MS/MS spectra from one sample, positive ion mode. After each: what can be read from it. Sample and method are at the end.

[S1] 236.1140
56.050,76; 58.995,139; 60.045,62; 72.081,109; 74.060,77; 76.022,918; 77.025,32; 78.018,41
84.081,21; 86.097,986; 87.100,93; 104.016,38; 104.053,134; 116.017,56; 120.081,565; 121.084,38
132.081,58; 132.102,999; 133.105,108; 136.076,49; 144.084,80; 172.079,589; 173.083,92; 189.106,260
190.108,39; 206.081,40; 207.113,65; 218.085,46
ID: C9H19N2O3S+; most likely C9H18N2O3S as [M+H]+. No structure assigned. Likely class: Carboxylic acids and derivatives. What was isolated is the M+1 isotope of that ion. Retention time: 35 s.

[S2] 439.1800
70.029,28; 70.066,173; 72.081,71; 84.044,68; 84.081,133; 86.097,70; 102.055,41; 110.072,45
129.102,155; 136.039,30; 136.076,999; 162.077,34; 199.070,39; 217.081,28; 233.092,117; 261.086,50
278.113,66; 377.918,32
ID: C19H27N4O8+; most likely C19H26N4O8 as [M+H]+. No structure assigned. Retention time: 35 s.
Peak formulas, by exact mass: 70.066: C4H8N+; 72.081: C4H10N+; 84.044: C4H6NO+; 84.081: C5H10N+; 86.097: C5H12N+; 102.055: C4H8NO2+; 110.072: C5H8N3+; 129.102: C6H13N2O+; 136.076: C8H10NO+; 233.092: C12H13N2O3+; 261.086: C13H13N2O4+; 278.113: C13H16N3O4+

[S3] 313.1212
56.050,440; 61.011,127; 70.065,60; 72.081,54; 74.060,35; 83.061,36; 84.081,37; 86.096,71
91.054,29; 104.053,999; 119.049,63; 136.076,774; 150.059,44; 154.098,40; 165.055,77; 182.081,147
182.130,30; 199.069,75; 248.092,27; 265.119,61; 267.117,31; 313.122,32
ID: Likely Methionyl-tyrosine, CSCCC(N)C(=O)NC(Cc1ccc(O)cc1)C(=O)O or a close isomer (C14H20N2O4S, [M+H]+). Likely class: Carboxylic acids and derivatives. Retention time: 36 s.
Structure candidates for C14H20N2O4S [M+H]+, most likely first: Methionyl-tyrosine, CSCCC(N)C(=O)NC(Cc1ccc(O)cc1)C(=O)O, p=75%; Tyr-Met, CSCCC(NC(=O)C(N)Cc1ccc(O)cc1)C(=O)O, p=3%; none of these, p=22%
Peak formulas, by exact mass: 56.050: C3H6N+; 61.011: C2H5S+; 70.065: C4H8N+; 72.081: C4H10N+; 86.096: C5H12N+; 104.053: C4H10NS+; 119.049: C8H7O+; 136.076: C8H10NO+; 150.059: C5H12NO2S+; 165.055: C9H9O3+; 182.081: C9H12NO3+; 265.119: C13H17N2O4+ loss of CH4S; 313.122: precursor

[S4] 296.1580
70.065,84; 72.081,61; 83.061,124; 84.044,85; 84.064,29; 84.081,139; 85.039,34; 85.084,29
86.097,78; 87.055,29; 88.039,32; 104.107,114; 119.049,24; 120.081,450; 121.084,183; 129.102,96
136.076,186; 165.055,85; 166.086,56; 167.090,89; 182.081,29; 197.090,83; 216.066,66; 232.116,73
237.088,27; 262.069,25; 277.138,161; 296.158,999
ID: C12H23N3NaO4+; most likely C12H23N3O4 as [M+Na]+. No structure assigned. This scan alone may not settle the call. Retention time: 37 s.
Peak formulas, by exact mass: 70.065: C4H8N+; 72.081: C4H10N+; 83.061: C4H7N2+; 84.044: C4H6NO+; 84.081: C5H10N+; 85.039: C3H5N2O+; 86.097: C5H12N+; 87.055: C3H7N2O+; 88.039: C3H6NO2+; 104.107: C5H14NO+; 119.049: C8H7O+; 120.081: C8H10N+; 129.102: C6H13N2O+; 136.076: C8H10NO+; 165.055: C9H9O3+; 166.086: C9H12NO2+; 182.081: C9H12NO3+; 197.090: C7H14N2NaO3+ loss of C5H9NO; 296.158: precursor

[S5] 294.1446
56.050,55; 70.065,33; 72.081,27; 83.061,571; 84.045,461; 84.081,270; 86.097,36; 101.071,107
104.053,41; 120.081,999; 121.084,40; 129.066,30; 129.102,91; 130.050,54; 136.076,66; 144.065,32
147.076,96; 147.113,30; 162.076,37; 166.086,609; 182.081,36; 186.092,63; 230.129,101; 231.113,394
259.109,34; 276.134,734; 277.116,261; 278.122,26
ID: [M+H]+ of C14H19N3O4; a weak lead is Gln-Phe, NC(=O)CCC(N)C(=O)NC(Cc1ccccc1)C(=O)O or something close to it. Likely class: Carboxylic acids and derivatives. Retention time: 37 s.
Structure candidates for C14H19N3O4 [M+H]+, most likely first: Gln-Phe, NC(=O)CCC(N)C(=O)NC(Cc1ccccc1)C(=O)O, p=69%; none of these, p=31%
Peak formulas, by exact mass: 56.050: C3H6N+; 83.061: C4H7N2+; 84.045: C4H6NO+; 84.081: C5H10N+; 101.071: C4H9N2O+; 120.081: C8H10N+; 129.102: C6H13N2O+; 130.050: C5H8NO3+; 136.076: C8H10NO+; 147.076: C5H11N2O3+; 166.086: C9H12NO2+; 186.092: C12H12NO+; 230.129: C13H16N3O+ loss of CH2O2 + H2O; 231.113: C13H15N2O2+ loss of CH5NO2; 276.134: C14H18N3O3+ loss of H2O

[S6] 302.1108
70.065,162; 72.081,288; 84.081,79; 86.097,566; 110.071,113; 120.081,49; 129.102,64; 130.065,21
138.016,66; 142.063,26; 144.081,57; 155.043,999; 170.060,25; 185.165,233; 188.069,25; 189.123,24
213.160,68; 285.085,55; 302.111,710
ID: [M+Na]+ of C13H17N3O4; a weak lead is Phe-Asn, NC(=O)CC(NC(=O)C(N)Cc1ccccc1)C(=O)O or something close to it. Likely class: Carboxylic acids and derivatives. Retention time: 37 s.
Structure candidates for C13H17N3O4 [M+Na]+, most likely first: Phe-Asn, NC(=O)CC(NC(=O)C(N)Cc1ccccc1)C(=O)O, p=56%; none of these, p=44%
Peak formulas, by exact mass: 70.065: C4H8N+; 72.081: C4H10N+; 84.081: C5H10N+; 86.097: C5H12N+; 110.071: C5H8N3+; 120.081: C8H10N+; 129.102: C6H13N2O+; 138.016: C4H5NNaO3+; 144.081: C10H10N+; 155.043: C4H8N2NaO3+; 285.085: C13H14N2NaO4+ loss of NH3; 302.111: precursor

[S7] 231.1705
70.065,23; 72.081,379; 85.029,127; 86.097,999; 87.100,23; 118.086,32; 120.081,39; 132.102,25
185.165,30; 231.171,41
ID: [M+H]+ of C11H22N2O3; a weak lead is H-Ile-Val-OH, CCC(C)C(N)C(=O)NC(C(=O)O)C(C)C or something close to it. Likely class: Carboxylic acids and derivatives. Retention time: 37 s.
Structure candidates for C11H22N2O3 [M+H]+, most likely first: H-Ile-Val-OH, CCC(C)C(N)C(=O)NC(C(=O)O)C(C)C, p=51%; Leucylvaline, CC(C)CC(N)C(=O)NC(C(=O)O)C(C)C, p=6%; none of these, p=43%
Peak formulas, by exact mass: 72.081: C4H10N+; 85.029: C4H5O2+; 86.097: C5H12N+; 231.171: precursor

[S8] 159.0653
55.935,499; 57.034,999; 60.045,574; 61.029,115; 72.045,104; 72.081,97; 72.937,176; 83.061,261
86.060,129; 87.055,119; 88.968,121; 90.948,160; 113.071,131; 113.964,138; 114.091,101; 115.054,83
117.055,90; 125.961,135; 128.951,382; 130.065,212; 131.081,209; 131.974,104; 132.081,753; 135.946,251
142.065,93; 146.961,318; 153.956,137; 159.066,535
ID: Ion formula probably C7H11O4+. This scan alone may not settle the call. Some main peaks are unassigned, so the spectrum may be mixed. Retention time: 37 s.

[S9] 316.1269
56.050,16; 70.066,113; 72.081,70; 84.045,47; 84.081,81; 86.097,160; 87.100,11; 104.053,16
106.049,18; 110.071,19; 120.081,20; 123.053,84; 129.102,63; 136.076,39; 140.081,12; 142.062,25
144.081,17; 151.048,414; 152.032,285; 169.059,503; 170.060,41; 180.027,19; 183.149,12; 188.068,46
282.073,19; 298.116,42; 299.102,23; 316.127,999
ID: Likely Phe-Gln, NC(=O)CCC(NC(=O)C(N)Cc1ccccc1)C(=O)O or a close isomer (C14H19N3O4, [M+Na]+). Likely class: Carboxylic acids and derivatives. Retention time: 38 s.
Structure candidates for C14H19N3O4 [M+Na]+, most likely first: Phe-Gln, NC(=O)CCC(NC(=O)C(N)Cc1ccccc1)C(=O)O, p=90%; none of these, p=10%
Peak formulas, by exact mass: 70.066: C4H8N+; 72.081: C4H10N+; 84.045: C4H6NO+; 84.081: C5H10N+; 86.097: C5H12N+; 123.053: C4H8N2NaO+; 129.102: C6H13N2O+; 136.076: C8H10NO+; 142.062: C8H9NNa+; 151.048: C5H8N2NaO2+; 152.032: C5H7NNaO3+; 169.059: C5H10N2NaO3+; 188.068: C9H11NNaO2+; 298.116: C14H17N3NaO3+ loss of H2O; 299.102: C14H16N2NaO4+ loss of NH3; 316.127: precursor

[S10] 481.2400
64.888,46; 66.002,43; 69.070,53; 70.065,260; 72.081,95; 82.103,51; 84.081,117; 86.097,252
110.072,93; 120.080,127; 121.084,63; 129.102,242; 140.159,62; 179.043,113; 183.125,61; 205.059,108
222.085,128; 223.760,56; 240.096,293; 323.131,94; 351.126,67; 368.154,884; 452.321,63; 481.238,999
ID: Ion formula probably C19H34N6NaO7+. Retention time: 38 s.
Peak formulas, by exact mass: 69.070: C5H9+; 70.065: C4H8N+; 72.081: C4H10N+; 84.081: C5H10N+; 86.097: C5H12N+; 110.072: C5H8N3+; 120.080: C8H10N+; 129.102: C6H13N2O+; 179.043: C6H8N2NaO3+; 205.059: C8H10N2NaO3+; 222.085: C8H13N3NaO3+; 240.096: C8H15N3NaO4+; 351.126: C13H20N4NaO6+; 368.154: C13H23N5NaO6+; 481.238: precursor

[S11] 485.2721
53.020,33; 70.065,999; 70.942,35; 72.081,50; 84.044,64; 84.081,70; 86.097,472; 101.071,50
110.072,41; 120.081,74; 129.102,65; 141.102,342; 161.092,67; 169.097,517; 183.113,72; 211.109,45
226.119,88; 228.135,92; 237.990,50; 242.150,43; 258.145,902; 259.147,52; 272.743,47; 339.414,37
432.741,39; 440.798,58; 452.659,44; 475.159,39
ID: C21H37N6O7+; most likely C21H36N6O7 as [M+H]+. No structure assigned. Likely class: Polypeptides. Retention time: 39 s.
Peak formulas, by exact mass: 70.065: C4H8N+; 72.081: C4H10N+; 84.044: C4H6NO+; 84.081: C5H10N+; 86.097: C5H12N+; 101.071: C4H9N2O+; 110.072: C5H8N3+; 120.081: C8H10N+; 129.102: C6H13N2O+; 141.102: C7H13N2O+; 161.092: C6H13N2O3+; 169.097: C8H13N2O2+; 183.113: C9H15N2O2+; 211.109: C10H15N2O3+; 226.119: C10H16N3O3+; 228.135: C10H18N3O3+; 242.150: C11H20N3O3+; 258.145: C11H20N3O4+

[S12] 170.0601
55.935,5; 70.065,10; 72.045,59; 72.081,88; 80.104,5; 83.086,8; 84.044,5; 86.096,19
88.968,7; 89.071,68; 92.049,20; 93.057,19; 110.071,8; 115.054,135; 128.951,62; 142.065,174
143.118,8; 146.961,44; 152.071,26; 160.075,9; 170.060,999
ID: [M+H-H2O]+ of C11H9NO2; best candidate, uncertain: Indoleacrylic acid, O=C(O)C=Cc1c[nH]c2ccccc12. Retention time: 40 s.

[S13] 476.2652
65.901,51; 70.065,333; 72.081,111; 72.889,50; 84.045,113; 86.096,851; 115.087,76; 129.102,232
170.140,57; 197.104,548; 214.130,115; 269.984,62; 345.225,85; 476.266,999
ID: Small ions: 170.140 C7H16N5+, 129.102 C6H13N2O+, 115.087 C5H11N2O+, 86.096 C5H12N+, 84.045 C4H6NO+, 72.081 C4H10N+, 70.065 C4H8N+. Tentative formulas, best first: C27H34N5O3+, score 0.10. Retention time: 40 s.

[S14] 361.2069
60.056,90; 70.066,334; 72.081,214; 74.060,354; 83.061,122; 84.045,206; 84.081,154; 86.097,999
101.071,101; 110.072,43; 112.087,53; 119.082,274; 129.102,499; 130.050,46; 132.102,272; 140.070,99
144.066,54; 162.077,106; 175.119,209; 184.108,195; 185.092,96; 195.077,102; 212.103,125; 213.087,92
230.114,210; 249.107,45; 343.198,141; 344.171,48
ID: [M+H]+ of C15H28N4O6; a weak lead is Gln-Thr-Leu, CC(C)CC(NC(=O)C(NC(=O)C(N)CCC(N)=O)C(C)O)C(=O)O or something close to it. Retention time: 41 s.
Structure candidates for C15H28N4O6 [M+H]+, most likely first: Gln-Thr-Leu, CC(C)CC(NC(=O)C(NC(=O)C(N)CCC(N)=O)C(C)O)C(=O)O, p=30%; Gln-Thr-Ile, CCC(C)C(NC(=O)C(NC(=O)C(N)CCC(N)=O)C(C)O)C(=O)O, p=11%; none of these, p=59%
Peak formulas, by exact mass: 70.066: C4H8N+; 72.081: C4H10N+; 74.060: C3H8NO+; 83.061: C4H7N2+; 84.045: C4H6NO+; 84.081: C5H10N+; 86.097: C5H12N+; 101.071: C4H9N2O+; 110.072: C5H8N3+; 112.087: C5H10N3+; 119.082: C4H11N2O2+; 129.102: C6H13N2O+; 130.050: C5H8NO3+; 132.102: C6H14NO2+; 140.070: C7H10NO2+; 144.066: C6H10NO3+; 162.077: C6H12NO4+; 175.119: C6H15N4O2+; 184.108: C8H14N3O2+; 185.092: C8H13N2O3+; 195.077: C9H11N2O3+; 212.103: C9H14N3O3+; 213.087: C9H13N2O4+; 230.114: C9H16N3O4+; 249.107: C9H17N2O6+; 343.198: C15H27N4O5+ loss of H2O

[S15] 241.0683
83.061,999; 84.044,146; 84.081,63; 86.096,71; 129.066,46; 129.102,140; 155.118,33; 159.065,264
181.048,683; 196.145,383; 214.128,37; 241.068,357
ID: Neutral losses: C2H4O2 to 181.048. Small ions: 84.044 C4H6NO+, 83.061 C4H7N2+. Retention time: 41 s.

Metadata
Organism: Mus musculus
Instrument: Q Exactive
Extract: methanol-water (1:1)
Material: stomach
Method: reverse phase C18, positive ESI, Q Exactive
Title: ABX 3D Mouse Plates 1-16
Keywords: 3DMouse
